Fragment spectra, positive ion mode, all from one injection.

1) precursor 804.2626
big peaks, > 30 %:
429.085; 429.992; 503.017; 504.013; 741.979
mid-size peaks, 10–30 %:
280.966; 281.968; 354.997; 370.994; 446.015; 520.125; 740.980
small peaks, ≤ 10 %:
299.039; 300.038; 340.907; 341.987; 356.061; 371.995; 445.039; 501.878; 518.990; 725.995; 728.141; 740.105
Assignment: Reads as siloxane background ion. This scan alone may not settle the call. Elutes at 1081 s.

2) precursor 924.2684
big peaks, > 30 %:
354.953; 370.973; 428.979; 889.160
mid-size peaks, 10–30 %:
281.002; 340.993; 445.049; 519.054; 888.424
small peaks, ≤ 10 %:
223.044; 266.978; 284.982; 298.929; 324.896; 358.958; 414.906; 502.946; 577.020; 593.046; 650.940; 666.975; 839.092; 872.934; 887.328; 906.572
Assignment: Reads as siloxane background ion. This scan alone may not settle the call. Elutes at 1083 s.

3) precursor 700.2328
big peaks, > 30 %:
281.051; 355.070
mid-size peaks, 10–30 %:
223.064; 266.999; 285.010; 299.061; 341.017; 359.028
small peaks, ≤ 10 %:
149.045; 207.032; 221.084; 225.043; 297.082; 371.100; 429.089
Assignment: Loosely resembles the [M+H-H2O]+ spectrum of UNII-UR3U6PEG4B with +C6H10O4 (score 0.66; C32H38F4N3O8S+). Elutes at 1083 s.

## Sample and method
Mass spectrometer: LTQ Velos ETD
Study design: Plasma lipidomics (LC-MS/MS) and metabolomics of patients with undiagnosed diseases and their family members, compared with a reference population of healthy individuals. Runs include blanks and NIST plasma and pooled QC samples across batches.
Run type: blank
Method: LC-MS/MS lipidomics, positive mode
Dataset: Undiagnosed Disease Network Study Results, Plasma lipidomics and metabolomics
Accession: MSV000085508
